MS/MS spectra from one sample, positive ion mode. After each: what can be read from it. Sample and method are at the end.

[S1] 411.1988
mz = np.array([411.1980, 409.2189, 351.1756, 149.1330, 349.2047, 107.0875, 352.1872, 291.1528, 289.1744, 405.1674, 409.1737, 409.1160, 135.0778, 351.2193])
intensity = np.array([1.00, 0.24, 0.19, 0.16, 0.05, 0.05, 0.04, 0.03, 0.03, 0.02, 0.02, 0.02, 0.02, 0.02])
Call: Tentative composition C19H32NaO8+. A better scan would help confirm this. Eluted at 5.2 min.

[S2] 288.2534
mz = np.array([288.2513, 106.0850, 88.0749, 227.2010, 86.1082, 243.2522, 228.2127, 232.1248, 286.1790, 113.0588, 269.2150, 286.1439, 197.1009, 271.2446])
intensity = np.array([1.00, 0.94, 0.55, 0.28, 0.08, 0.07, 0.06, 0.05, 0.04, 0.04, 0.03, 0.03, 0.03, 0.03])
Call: Composition C16H34NO3+; not identified further. A better scan would help confirm this. Eluted at 5.2 min.

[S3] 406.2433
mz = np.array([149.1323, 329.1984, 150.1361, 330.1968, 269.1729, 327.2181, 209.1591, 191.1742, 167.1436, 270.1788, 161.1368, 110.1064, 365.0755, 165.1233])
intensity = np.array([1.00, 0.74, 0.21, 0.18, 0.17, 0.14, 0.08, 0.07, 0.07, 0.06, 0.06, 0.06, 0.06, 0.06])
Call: Tentative composition C19H36NO8+. A better scan would help confirm this. Eluted at 5.2 min.

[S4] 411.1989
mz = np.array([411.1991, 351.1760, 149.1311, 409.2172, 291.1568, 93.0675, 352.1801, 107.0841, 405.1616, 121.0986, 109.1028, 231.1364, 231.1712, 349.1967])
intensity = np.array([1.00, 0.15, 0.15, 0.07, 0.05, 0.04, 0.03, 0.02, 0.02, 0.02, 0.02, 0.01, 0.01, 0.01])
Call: Composition C19H32NaO8+; not identified further. A better scan would help confirm this. Eluted at 5.2 min.

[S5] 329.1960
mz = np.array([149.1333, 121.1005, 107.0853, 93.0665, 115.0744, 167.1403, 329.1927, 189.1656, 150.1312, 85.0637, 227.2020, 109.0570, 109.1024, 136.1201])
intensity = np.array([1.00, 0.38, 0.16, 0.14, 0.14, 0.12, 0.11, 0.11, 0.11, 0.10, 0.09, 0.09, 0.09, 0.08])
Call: Composition C17H29O6+; not identified further. A better scan would help confirm this. Eluted at 5.2 min.

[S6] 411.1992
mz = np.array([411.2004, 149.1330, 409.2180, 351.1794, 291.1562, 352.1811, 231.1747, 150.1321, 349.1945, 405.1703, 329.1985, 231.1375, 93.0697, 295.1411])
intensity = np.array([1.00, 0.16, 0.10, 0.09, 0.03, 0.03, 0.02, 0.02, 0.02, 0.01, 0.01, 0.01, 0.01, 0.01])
ann = ["C19H32NaO8+ precursor", "C11H17+", "", "C19H27O6+ (loss of H5NaO2)", "C15H24NaO4+", "", "C16H23O+", "", "", "", "", "", "C7H9+", ""]
Call: Composition C19H32NaO8+; not identified further. A better scan would help confirm this. Confidence 0.93. Eluted at 5.2 min.

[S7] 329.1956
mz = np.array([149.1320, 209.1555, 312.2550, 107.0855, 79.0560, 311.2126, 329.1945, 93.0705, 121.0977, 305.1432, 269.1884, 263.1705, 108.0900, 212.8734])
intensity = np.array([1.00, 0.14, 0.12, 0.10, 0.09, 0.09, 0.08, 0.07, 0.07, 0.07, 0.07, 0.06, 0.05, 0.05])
ann = ["C11H17+", "", "", "C8H11+", "", "", "C17H29O6+ precursor", "C7H9+", "", "", "", "", "", ""]
Call: Likely formula C17H28O6 ([M+H]+, ion C17H29O6+). A better scan would help confirm this. Confidence 0.82. Eluted at 5.2 min.

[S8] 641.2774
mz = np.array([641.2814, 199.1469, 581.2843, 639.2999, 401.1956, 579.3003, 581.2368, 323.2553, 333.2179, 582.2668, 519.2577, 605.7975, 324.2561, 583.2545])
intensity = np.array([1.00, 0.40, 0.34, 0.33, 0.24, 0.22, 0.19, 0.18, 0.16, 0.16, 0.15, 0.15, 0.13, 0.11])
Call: Tentative composition C29H46NaO14+. A better scan would help confirm this. Eluted at 5.2 min.

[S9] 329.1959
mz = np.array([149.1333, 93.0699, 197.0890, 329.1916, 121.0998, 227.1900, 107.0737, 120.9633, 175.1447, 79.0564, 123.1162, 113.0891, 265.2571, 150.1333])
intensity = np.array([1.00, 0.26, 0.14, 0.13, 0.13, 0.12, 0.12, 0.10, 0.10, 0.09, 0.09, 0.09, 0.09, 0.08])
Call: Composition C17H29O6+; not identified further. A better scan would help confirm this. Eluted at 5.3 min.

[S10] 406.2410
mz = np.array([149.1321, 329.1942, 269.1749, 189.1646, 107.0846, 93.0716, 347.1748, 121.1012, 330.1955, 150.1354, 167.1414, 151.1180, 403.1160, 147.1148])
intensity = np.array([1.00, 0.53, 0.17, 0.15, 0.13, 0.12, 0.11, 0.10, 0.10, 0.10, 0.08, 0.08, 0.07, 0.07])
ann = ["C11H17+", "C17H29O6+ (loss of C2H7NO2)", "C15H25O4+", "", "C8H11+", "", "", "C9H13+", "", "", "", "", "", ""]
Call: Tentative composition C19H36NO8+. A better scan would help confirm this. Confidence 0.80. Eluted at 5.3 min.

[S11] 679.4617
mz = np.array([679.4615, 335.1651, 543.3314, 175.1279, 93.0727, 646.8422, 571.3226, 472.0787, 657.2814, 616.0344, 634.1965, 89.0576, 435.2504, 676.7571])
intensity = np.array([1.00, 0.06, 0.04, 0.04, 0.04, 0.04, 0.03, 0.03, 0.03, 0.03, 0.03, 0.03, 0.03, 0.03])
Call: Tentative composition C33H68NaO12+. Another ion of the same compound would help confirm this. Eluted at 5.3 min.

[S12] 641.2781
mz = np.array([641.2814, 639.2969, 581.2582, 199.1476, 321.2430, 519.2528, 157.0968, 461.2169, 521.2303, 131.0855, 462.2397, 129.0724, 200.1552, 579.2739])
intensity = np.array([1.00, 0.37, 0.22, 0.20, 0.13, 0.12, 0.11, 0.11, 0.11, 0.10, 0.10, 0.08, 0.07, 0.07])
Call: Tentative composition C29H46NaO14+. A better scan would help confirm this. Eluted at 5.3 min.

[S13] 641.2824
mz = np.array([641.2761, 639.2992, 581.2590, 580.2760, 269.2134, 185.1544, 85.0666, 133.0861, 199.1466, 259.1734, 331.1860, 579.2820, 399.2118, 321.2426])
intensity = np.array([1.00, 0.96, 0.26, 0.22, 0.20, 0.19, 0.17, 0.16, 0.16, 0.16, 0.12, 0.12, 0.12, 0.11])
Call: Tentative composition C29H46NaO14+. A better scan would help confirm this. Eluted at 5.3 min.

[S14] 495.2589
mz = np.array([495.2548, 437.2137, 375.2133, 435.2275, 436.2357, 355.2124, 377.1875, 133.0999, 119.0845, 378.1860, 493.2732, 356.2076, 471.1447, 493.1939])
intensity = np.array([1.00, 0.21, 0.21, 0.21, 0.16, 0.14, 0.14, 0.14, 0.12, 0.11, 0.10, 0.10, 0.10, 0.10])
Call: Tentative composition C24H40NaO9+. A better scan would help confirm this. Eluted at 5.3 min.

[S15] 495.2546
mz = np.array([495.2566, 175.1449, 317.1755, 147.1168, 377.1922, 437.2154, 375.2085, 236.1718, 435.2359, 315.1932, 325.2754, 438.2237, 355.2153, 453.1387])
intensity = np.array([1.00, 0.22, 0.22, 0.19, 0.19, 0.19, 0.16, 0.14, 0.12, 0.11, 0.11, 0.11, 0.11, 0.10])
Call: Tentative composition C24H40NaO9+. A better scan would help confirm this. Eluted at 5.3 min.

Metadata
Organism or sample type: Homo sapiens
MS platform: maXis impact HD
Sample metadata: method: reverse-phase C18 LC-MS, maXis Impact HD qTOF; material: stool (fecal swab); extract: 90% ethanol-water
Dataset: American Gut Phase 1 - Metabolomics
Repository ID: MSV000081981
